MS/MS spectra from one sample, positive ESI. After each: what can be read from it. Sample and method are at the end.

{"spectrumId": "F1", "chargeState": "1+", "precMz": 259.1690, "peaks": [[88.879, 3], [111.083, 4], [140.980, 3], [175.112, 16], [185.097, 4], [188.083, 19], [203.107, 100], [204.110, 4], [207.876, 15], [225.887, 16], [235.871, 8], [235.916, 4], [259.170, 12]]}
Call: Mass differences fit C4H8 to 203.107. Candidate ion formulas, none certain: C17H23O2+ 0.76. If C17H23O2+: peaks explained: 203.107 C13H15O2+, 175.112 C12H15O+. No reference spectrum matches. RT 806 s.

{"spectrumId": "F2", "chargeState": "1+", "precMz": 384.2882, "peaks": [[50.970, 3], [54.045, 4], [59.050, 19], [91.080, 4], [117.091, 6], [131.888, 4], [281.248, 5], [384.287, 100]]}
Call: Low-mass fragments fit 117.091 C6H13O2+, 59.050 C3H7O+. Candidate ion formulas, none certain: C25H38NO2+ 0.15. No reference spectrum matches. RT 828 s.

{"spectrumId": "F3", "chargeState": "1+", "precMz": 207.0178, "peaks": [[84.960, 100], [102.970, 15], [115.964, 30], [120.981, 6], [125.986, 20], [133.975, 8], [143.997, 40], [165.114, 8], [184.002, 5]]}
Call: Reads as inorganic or metal-containing ion. Estimated probability 0.80. RT 808 s.

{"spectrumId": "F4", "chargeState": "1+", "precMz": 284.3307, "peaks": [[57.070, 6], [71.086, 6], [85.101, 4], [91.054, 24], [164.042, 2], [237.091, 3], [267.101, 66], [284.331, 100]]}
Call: Low-mass fragments fit 85.101 C6H13+, 71.086 C5H11+, 57.070 C4H9+. Formula: undetermined. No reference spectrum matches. RT 818 s.

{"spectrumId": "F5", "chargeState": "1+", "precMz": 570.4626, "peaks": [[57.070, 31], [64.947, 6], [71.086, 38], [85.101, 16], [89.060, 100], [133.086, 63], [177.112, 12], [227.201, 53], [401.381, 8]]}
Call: Low-mass fragments fit 89.060 C4H9O2+, 85.101 C6H13+, 71.086 C5H11+, 57.070 C4H9+. Formula: undetermined. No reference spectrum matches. RT 802 s.

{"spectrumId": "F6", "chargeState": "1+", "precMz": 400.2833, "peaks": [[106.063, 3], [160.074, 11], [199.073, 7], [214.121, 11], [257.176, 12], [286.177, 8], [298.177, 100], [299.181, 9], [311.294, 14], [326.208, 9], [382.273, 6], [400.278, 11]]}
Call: A weak lead: FA 18:3;O2 amide of piperidine, C23H39NO3, [M+Na]+. This ion alone may not settle the call. Estimated probability 0.54. RT 847 s.
Fragment ions: 382.273: C23H37NNaO2+ loss of H2O | 326.208: C19H29NNaO2+ loss of C4H10O | 298.177: C17H25NNaO2+ loss of C6H14O | 286.177: C16H25NNaO2+ loss of C7H14O | 257.176: C15H24NNaO+• | 214.121: C12H17NNaO+ loss of C11H22O2 | 199.073: C11H12NaO2+ | 160.074: C8H11NNaO+

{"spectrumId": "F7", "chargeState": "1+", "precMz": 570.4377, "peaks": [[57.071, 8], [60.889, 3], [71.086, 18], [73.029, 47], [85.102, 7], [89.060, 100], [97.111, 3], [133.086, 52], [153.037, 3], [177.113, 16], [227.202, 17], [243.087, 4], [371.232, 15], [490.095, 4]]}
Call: Candidate ion formulas, none certain: C32H60NO7+ 0.78. If C32H60NO7+: fragment formulas: 227.202 C14H27O2+, 85.102 C6H13+, 73.029 C3H5O2+, 71.086 C5H11+, 57.071 C4H9+. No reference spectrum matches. RT 843 s.

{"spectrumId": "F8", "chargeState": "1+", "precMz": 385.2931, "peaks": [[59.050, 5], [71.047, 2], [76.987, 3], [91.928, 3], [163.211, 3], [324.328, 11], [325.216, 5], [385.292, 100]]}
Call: Composition C20H42NaO5+; not identified further. This ion alone may not settle the call. RT 813 s.

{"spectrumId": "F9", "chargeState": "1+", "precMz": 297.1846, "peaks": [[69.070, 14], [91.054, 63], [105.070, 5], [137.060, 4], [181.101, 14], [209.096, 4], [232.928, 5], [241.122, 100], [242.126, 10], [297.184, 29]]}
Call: [M+H]+ of C20H24O2; best candidate, uncertain: 3-methoxy-5-(2-phenylethyl)-2-prenylphenol, COc1cc(CCc2ccccc2)cc(O)c1CC=C(C)C. Estimated probability 0.60. RT 794 s.
Fragment ions: 297.184: C20H25O2+ precursor | 241.122: C16H17O2+ loss of C4H8 | 181.101: C14H13+ loss of C6H12O2 | 137.060: C8H9O2+ loss of C12H16 | 105.070: C8H9+ loss of C12H16O2 | 91.054: C7H7+ | 69.070: C5H9+
Ranked candidates for C20H24O2 [M+H]+: 0.60 3-methoxy-5-(2-phenylethyl)-2-prenylphenol, COc1cc(CCc2ccccc2)cc(O)c1CC=C(C)C | 0.03 COc1cc(CCc2ccccc2)c2c(c1)OC(C)(C)CC2 | 0.37 not listed

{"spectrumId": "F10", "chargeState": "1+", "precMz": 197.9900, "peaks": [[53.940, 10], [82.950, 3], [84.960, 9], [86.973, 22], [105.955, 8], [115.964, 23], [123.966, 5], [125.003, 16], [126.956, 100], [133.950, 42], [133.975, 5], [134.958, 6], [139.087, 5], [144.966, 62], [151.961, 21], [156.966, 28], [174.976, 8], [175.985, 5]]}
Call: Reads as inorganic or metal-containing ion. Estimated probability 0.80. RT 804 s.

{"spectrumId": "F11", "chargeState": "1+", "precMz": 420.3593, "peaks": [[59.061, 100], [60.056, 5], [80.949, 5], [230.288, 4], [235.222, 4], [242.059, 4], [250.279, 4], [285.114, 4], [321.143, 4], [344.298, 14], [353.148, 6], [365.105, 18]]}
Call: Low-mass fragments fit 59.061 C2H7N2+. Candidate ion formulas, none certain: C25H46N3O2+ 0.11. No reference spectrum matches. RT 823 s.

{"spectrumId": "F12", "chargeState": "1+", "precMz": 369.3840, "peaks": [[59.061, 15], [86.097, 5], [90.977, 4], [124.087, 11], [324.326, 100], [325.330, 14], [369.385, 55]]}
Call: Likely Stearamidopropyl dimethylamine, CCCCCCCCCCCCCCCCCC(=O)NCCCN(C)C or a close isomer (C23H48N2O, [M+H]+). Class: Fatty Acyls. Estimated probability 0.80. RT 834 s.
Fragment ions: 369.385: C23H49N2O+ precursor | 324.326: C21H42NO+ loss of C2H7N | 86.097: C5H12N+ | 59.061: C2H7N2+
Ranked candidates for C23H48N2O [M+H]+: 0.80 Stearamidopropyl dimethylamine, CCCCCCCCCCCCCCCCCC(=O)NCCCN(C)C | 0.20 not listed

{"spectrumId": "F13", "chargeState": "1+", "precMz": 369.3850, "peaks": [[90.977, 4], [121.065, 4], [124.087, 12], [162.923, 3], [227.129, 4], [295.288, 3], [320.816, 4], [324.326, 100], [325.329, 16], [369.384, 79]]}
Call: Mass differences fit C2H7N to 324.326. Low-mass fragments fit 124.087 C6H10N3+. Candidate ion formulas, none certain: C23H49N2O+ 0.27. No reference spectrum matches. RT 803 s.

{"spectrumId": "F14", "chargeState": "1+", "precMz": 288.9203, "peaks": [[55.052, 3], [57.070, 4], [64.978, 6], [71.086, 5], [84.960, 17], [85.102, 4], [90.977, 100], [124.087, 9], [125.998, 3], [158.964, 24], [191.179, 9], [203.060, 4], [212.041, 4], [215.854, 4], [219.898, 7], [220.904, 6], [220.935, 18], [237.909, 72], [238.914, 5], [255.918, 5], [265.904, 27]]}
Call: Reads as inorganic or metal-containing ion. Estimated probability 0.80. RT 830 s.

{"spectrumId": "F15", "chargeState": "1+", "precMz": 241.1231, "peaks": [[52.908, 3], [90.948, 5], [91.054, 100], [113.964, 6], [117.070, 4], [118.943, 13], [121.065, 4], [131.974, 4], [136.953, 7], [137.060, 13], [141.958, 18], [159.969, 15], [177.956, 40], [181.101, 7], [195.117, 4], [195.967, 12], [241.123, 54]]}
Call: Composition C16H17O2+; not identified further. A better scan would help confirm this. Estimated probability 0.96. RT 797 s.
Fragment ions: 241.123: C16H17O2+ precursor | 195.117: C15H15+ loss of CH2O2 | 181.101: C14H13+ loss of C2H4O2 | 137.060: C8H9O2+ loss of C8H8 | 91.054: C7H7+ loss of C9H10O2

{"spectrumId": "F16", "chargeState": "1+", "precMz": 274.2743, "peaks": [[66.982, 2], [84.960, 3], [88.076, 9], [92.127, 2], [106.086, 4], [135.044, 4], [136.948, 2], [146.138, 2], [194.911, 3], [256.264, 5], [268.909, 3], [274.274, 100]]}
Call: Tentatively Lauryldiethanolamine, CCCCCCCCCCCCN(CCO)CCO or a related isomer (C16H35NO2, [M+H]+). RT 836 s.

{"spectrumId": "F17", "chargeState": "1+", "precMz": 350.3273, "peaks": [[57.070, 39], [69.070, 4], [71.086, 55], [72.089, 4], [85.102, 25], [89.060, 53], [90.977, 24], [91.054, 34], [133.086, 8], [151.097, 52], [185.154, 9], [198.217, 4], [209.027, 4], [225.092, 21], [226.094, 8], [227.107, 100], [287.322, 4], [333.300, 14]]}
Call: C19H44NO4+; most likely C19H40O4 as [M+NH4]+. No structure assigned. Estimated probability 0.73. RT 811 s.
Fragment ions: 333.300: C19H41O4+ loss of NH3 | 185.154: C11H21O2+ loss of C8H23NO2 | 151.097: C6H15O4+ loss of C13H29N | 91.054: C7H7+ | 85.102: C6H13+ | 71.086: C5H11+ | 57.070: C4H9+
Ranked candidates for C19H40O4 [M+NH4]+: 0.48 2-[2-(2-tridecoxyethoxy)ethoxy]ethanol, CCCCCCCCCCCCCOCCOCCOCCO | 0.04 2-[2-(2-tridecan-5-yloxyethoxy)ethoxy]ethanol, CCCCCCCCC(CCCC)OCCOCCOCCO | 0.48 not listed

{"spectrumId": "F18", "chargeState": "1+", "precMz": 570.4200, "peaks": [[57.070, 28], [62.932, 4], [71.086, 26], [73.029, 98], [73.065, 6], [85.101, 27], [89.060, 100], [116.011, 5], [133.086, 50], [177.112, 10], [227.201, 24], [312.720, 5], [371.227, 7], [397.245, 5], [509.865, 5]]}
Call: C28H60NO10+; most likely C28H56O10 as [M+NH4]+. No structure assigned. Estimated probability 0.89. RT 838 s.
Fragment ions: 397.245: C18H37O9+ loss of C10H23NO | 371.227: C16H35O9+ loss of C12H25NO | 227.201: C14H27O2+ | 177.112: C8H17O4+ | 133.086: C6H13O3+ | 89.060: C4H9O2+ | 85.101: C6H13+ | 73.065: C4H9O+ | 73.029: C3H5O2+ | 71.086: C5H11+ | 57.070: C4H9+
Ranked candidates for C28H56O10 [M+NH4]+: 0.25 CCCCCCCCCCCC(=O)OCCOCCOCCOCCOCCOCCOCCOCCO | 0.75 not listed

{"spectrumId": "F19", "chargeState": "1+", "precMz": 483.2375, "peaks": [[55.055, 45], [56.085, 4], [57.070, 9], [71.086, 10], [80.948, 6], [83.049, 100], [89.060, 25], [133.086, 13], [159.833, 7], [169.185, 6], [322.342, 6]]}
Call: Candidate ion formulas, none certain: C28H35O7+ 0.84. If right, neutral C28H34O7, [M+H]+. If C28H35O7+: main product ions: 83.049 C5H7O+, 71.086 C5H11+, 57.070 C4H9+, 55.055 C4H7+. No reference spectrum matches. RT 825 s.

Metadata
Mass spectrometer: Q-Exactive plus
Study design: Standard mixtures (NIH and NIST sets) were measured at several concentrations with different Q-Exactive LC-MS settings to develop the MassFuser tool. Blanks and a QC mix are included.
Run type: standard
Dose: concentration level 2
Method: MS1 resolution 17K, TOP4
Material: NIH standard mixture
Study: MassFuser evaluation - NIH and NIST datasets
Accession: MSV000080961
